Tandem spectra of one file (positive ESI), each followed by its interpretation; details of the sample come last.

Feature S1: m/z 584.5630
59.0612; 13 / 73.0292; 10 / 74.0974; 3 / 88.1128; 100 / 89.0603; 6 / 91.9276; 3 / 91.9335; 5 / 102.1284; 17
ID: Low-mass fragments fit 102.1284 C6H16N+, 89.0603 C4H9O2+, 88.1128 C5H14N+, 73.0292 C3H5O2+. Tentative formulas, best first: C36H74NO4+ (score 0.68, explains 64%). Retention time: 18.9 min.

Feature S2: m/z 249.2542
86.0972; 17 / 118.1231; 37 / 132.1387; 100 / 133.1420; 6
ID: Low-mass fragments fit 132.1387 C7H18NO+, 118.1231 C6H16NO+. Retention time: 18.4 min.

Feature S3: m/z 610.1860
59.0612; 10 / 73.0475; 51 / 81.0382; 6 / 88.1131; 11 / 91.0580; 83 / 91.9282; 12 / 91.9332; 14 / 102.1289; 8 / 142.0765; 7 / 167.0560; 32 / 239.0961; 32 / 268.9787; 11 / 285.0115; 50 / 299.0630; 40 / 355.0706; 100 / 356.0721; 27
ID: Reads as siloxane background ion. Retention time: 18.2 min.

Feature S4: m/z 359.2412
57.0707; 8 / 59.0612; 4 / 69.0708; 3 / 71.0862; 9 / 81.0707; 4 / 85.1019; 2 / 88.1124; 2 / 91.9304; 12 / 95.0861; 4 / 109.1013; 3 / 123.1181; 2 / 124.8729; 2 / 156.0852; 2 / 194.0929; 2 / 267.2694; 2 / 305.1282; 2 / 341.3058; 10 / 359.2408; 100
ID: The ion is C17H36NaO6+. Another ion of the same compound would help confirm this. Retention time: 18.8 min.

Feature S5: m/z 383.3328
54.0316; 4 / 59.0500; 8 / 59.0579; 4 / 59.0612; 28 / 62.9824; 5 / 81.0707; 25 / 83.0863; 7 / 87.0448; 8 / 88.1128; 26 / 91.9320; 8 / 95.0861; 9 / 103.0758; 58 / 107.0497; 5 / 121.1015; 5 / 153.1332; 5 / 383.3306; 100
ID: Tentative composition C27H43O+. The call may need more than this one scan. Retention time: 18.9 min.

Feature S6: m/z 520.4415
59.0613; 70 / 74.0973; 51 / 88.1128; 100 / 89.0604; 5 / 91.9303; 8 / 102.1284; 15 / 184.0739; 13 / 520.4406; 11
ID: Low-mass fragments fit 102.1284 C6H16N+, 88.1128 C5H14N+, 74.0973 C4H12N+, 59.0613 C2H7N2+. Retention time: 18.3 min.

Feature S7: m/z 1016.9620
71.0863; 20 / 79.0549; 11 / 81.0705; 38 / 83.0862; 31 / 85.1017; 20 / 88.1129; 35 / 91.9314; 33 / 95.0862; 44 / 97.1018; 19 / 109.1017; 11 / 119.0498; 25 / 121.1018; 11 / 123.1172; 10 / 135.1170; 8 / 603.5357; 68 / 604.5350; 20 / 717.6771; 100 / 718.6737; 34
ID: The ion is C65H126NO6+. Likely class: Glycerolipids. This scan alone may not settle the call. Retention time: 18.1 min.
Peaks:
718.6737 C46H88NO4+
717.6771 C47H89O4+
604.5350 C38H70NO4+
603.5357 C39H71O4+
135.1170 C10H15+
123.1172 C9H15+
121.1018 C9H13+
119.0498 C8H7O+
109.1017 C8H13+
97.1018 C7H13+
95.0862 C7H11+
85.1017 C6H13+
83.0862 C6H11+
81.0705 C6H9+
79.0549 C6H7+
71.0863 C5H11+

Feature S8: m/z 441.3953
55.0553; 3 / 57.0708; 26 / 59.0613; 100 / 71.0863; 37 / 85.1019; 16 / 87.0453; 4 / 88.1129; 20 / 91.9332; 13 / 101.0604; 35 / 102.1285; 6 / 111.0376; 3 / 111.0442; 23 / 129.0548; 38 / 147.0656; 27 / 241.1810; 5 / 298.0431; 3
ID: C27H53O4+; most likely C27H52O4 as [M+H]+. No structure assigned. Retention time: 18.5 min.
Peaks:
241.1810 C14H25O3+
147.0656 C6H11O4+
129.0548 C6H9O3+
111.0442 C6H7O2+
101.0604 C5H9O2+
85.1019 C6H13+
71.0863 C5H11+
57.0708 C4H9+
Possible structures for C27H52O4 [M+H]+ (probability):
CCCCCCCCCCCCCOC(=O)CCCCC(=O)OCCCCCCCC (in silico) 14%
not listed 86%

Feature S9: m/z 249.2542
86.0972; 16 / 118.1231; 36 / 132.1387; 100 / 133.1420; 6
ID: Low-mass fragments fit 132.1387 C7H18NO+, 118.1231 C6H16NO+. Retention time: 18.9 min.

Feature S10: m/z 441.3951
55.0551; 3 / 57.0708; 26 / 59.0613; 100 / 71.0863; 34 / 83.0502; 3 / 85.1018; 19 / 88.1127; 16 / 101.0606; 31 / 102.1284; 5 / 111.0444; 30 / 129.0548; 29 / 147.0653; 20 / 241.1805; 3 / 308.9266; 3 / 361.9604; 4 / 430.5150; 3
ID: C27H53O4+; most likely C27H52O4 as [M+H]+. No structure assigned. Retention time: 18.9 min.
Peaks:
147.0653 C6H11O4+
129.0548 C6H9O3+
111.0444 C6H7O2+
101.0606 C5H9O2+
85.1018 C6H13+
71.0863 C5H11+
57.0708 C4H9+
Possible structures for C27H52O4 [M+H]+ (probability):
CCCCCCCCCCCCCOC(=O)CCCCC(=O)OCCCCCCCC (in silico) 14%
not listed 86%

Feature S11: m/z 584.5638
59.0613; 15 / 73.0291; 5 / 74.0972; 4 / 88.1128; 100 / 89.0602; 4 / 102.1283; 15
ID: Low-mass fragments fit 102.1283 C6H16N+, 88.1128 C5H14N+, 73.0291 C3H5O2+, 59.0613 C2H7N2+. Tentative formulas, best first: C36H74NO4+ (score 0.46, explains 63%). Retention time: 18.3 min.

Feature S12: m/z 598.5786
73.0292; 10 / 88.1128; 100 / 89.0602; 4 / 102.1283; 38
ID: Tentative composition C37H76NO4+. Retention time: 18.9 min.
Peaks:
73.0292 C3H5O2+

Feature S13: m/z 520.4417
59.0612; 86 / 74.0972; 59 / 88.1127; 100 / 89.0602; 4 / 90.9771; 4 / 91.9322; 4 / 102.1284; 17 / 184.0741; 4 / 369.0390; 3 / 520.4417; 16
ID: Low-mass fragments fit 102.1284 C6H16N+, 88.1127 C5H14N+, 74.0972 C4H12N+, 59.0612 C2H7N2+. Retention time: 18.9 min.

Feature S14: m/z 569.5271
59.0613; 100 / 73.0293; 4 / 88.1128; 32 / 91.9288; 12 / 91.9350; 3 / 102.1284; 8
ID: Tentative composition C34H69N2O4+. Another ion of the same compound would help confirm this. Retention time: 18.6 min.
Peaks:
102.1284 C6H16N+
88.1128 C5H14N+
59.0613 C2H7N2+

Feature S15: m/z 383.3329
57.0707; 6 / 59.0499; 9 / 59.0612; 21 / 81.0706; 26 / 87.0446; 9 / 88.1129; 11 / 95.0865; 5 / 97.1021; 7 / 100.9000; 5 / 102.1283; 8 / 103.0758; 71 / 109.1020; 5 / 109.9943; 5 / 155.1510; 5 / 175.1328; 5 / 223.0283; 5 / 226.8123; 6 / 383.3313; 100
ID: Low-mass fragments fit 109.1020 C8H13+, 102.1283 C6H16N+, 97.1021 C7H13+, 95.0865 C7H11+, 88.1129 C5H14N+, 87.0446 C4H7O2+, 81.0706 C6H9+, 59.0612 C2H7N2+, 59.0499 C3H7O+, 57.0707 C4H9+. Retention time: 18.5 min.

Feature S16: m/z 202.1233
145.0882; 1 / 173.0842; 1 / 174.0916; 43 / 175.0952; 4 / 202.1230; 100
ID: Tentatively 6-ethoxy-2,4-dimethylquinoline, CCOc1ccc2nc(C)cc(C)c2c1 (C13H15NO, [M+H]+). Retention time: 18.3 min.
Peaks:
202.1230 C13H16NO+ precursor
174.0916 C11H12NO+
Possible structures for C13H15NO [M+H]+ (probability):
6-ethoxy-2,4-dimethylquinoline, CCOc1ccc2nc(C)cc(C)c2c1 66%
not listed 34%

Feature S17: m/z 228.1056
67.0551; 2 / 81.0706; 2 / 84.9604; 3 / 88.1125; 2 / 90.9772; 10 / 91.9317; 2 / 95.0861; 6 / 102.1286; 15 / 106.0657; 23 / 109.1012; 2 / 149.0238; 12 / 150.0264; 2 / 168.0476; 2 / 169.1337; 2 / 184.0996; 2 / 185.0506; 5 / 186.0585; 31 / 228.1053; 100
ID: Tentative composition C11H18NO2S+. The call may need more than this one scan. Retention time: 18.7 min.
Peaks:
228.1053 C11H18NO2S+ precursor
186.0585 C8H12NO2S+
168.0476 C8H10NOS+
109.1012 C8H13+
106.0657 C7H8N+
95.0861 C7H11+
88.1125 C5H14N+
81.0706 C6H9+
67.0551 C5H7+

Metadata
Sample origin: Homo sapiens
Acquired on: Q-Exactive
Study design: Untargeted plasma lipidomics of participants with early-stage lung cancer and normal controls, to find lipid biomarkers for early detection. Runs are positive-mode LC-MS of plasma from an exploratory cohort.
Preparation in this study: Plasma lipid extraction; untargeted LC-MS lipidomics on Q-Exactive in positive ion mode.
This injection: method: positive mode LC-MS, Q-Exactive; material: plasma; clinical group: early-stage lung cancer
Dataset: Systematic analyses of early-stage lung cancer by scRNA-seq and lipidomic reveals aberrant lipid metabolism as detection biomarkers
